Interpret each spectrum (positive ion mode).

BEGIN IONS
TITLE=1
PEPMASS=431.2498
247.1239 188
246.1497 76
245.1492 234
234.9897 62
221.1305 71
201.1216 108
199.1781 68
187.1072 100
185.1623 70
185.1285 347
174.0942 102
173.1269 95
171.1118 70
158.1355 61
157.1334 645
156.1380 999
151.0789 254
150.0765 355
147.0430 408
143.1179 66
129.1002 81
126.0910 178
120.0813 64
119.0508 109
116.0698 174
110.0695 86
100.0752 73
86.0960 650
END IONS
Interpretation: Fragments with one fitting formula: 157.1334 C8H17N2O+, 156.1380 C9H18NO+, 143.1179 C7H15N2O+, 126.0910 C7H12NO+, 116.0698 C5H10NO2+, 86.0960 C5H12N+. Eluted at 2.7 min.

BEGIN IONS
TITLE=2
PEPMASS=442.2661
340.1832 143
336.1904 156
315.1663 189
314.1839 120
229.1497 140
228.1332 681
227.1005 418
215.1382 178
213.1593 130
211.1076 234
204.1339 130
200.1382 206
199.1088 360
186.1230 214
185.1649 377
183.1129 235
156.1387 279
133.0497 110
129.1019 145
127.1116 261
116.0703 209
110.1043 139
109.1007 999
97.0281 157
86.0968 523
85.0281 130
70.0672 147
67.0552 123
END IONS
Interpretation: Ion C20H36N5O6+, likely [M+H]+ of C20H35N5O6; structure open. A better scan would help confirm this. Estimated probability 0.88. Eluted at 2.9 min.
Peak assignments: 336.1904: C17H26N3O4+ | 315.1663: C13H23N4O5+ | 314.1839: C15H26N2O5+• | 228.1332: C10H18N3O3+ | 227.1005: C8H13N5O3+• | 215.1382: C10H19N2O3+ | 213.1593: C11H21N2O2+ | 211.1076: C10H15N2O3+ | 204.1339: C8H18N3O3+ | 200.1382: C9H18N3O2+ | 186.1230: C8H16N3O2+ | 185.1649: C10H21N2O+ | 183.1129: C9H15N2O2+ | 156.1387: C9H18NO+ | 129.1019: C6H13N2O+ | 127.1116: C8H15O+ | 116.0703: C5H10NO2+ | 109.1007: C8H13+ | 97.0281: C5H5O2+ | 86.0968: C5H12N+ | 85.0281: C4H5O2+

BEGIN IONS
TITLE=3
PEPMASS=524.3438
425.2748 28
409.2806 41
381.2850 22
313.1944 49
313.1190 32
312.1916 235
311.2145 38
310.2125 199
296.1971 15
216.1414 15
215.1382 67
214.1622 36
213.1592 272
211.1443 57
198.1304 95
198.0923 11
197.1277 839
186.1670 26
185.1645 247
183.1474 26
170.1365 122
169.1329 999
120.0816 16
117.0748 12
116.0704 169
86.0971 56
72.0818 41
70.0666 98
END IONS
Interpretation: [M+H]+ of C26H45N5O6; a weak lead is CC(C)CC(NC(=O)C(N)C(C)C)C(=O)N1CCCC1C(=O)NC(C(=O)N1CCCC1C(=O)O)C(C)C or something close to it. Likely class: Polypeptides. Estimated probability 0.59. Eluted at 3.4 min.
Possible structures for C26H45N5O6 [M+H]+ (probability): CC(C)CC(NC(=O)C(N)C(C)C)C(=O)N1CCCC1C(=O)NC(C(=O)N1CCCC1C(=O)O)C(C)C (59%) | CCC(C)C(NC(=O)C(N)C(C)C)C(=O)N1CCCC1C(=O)NC(C(=O)N1CCCC1C(=O)O)C(C)C (in silico) (3%) | none of these (38%)
Peak assignments: 409.2806: C21H37N4O4+ | 312.1916: C15H26N3O4+ | 310.2125: C16H28N3O3+ | 215.1382: C10H19N2O3+ | 213.1592: C11H21N2O2+ | 211.1443: C11H19N2O2+ | 197.1277: C10H17N2O2+ | 185.1645: C10H21N2O+ | 169.1329: C9H17N2O+ | 116.0704: C5H10NO2+ | 86.0971: C5H12N+

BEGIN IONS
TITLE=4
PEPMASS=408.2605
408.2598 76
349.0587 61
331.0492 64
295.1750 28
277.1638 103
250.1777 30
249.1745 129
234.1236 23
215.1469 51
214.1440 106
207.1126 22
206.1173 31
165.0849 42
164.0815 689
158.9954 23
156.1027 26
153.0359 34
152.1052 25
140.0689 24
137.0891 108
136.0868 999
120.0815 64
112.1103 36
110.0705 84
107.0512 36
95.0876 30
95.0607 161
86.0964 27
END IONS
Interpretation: Fragments with one fitting formula: 136.0868 C7H10N3+, 110.0705 C5H8N3+, 95.0607 C5H7N2+. Eluted at 3.6 min.

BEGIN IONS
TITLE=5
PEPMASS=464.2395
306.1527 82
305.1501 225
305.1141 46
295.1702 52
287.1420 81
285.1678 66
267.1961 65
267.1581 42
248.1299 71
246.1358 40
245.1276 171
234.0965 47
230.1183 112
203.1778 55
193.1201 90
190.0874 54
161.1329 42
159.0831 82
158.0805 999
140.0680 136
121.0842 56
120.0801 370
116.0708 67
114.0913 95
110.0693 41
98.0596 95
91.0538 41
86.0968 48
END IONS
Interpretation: Fragments with one fitting formula: 120.0801 C8H10N+, 116.0708 C5H10NO2+, 114.0913 C6H12NO+. Eluted at 3.7 min.

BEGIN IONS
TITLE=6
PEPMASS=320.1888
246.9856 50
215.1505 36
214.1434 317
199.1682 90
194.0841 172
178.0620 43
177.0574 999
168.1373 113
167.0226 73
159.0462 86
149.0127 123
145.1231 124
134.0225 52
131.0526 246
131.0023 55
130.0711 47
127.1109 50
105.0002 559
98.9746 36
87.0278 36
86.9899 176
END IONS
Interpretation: Ion formula probably C15H30NO4S+. Likely class: Carboxylic acids and derivatives. Estimated probability 0.59. Eluted at 4.8 min.
Peak assignments: 214.1434: C11H20NO3+ | 199.1682: C12H23O2+ | 194.0841: C7H16NO3S+ | 177.0574: C7H13O3S+ | 168.1373: C10H18NO+ | 145.1231: C8H17O2+ | 131.0526: C6H11OS+ | 127.1109: C8H15O+ | 105.0002: C3H5O2S+ | 86.9899: C3H3OS+

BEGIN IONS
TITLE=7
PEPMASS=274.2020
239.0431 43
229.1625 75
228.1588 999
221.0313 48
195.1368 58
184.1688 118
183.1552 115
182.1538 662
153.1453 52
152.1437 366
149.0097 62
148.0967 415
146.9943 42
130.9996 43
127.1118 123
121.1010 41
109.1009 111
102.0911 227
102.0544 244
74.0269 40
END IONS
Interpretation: Ion formula probably C14H28NO4+. Estimated probability 0.63. Eluted at 5.1 min.
Peak assignments: 228.1588: C12H22NO3+ (C2H6O lost) | 195.1368: C12H19O2+ (C2H9NO2 lost) | 184.1688: C11H22NO+ (C3H6O3 lost) | 182.1538: C11H20NO+ (C3H8O3 lost) | 152.1437: C10H18N+ | 148.0967: C6H14NO3+ | 127.1118: C8H15O+ | 121.1010: C9H13+ | 109.1009: C8H13+ | 102.0911: C5H12NO+ | 102.0544: C4H8NO2+

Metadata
Source given for the study: food metagenome
Instrument: maXis
Study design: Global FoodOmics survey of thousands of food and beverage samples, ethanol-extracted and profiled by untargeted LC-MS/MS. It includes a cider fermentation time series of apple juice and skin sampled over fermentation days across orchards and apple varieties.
Strain: apple variety Ribston Pippen
Method: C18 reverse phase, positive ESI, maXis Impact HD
Material: supernatant from fermenting juice
Time: day 21 of fermentation
Latitude and longitude as deposited: 33.07 N, 116.59 W
Extract: methanol
Project: GFOP - Food - Plate1-26;28
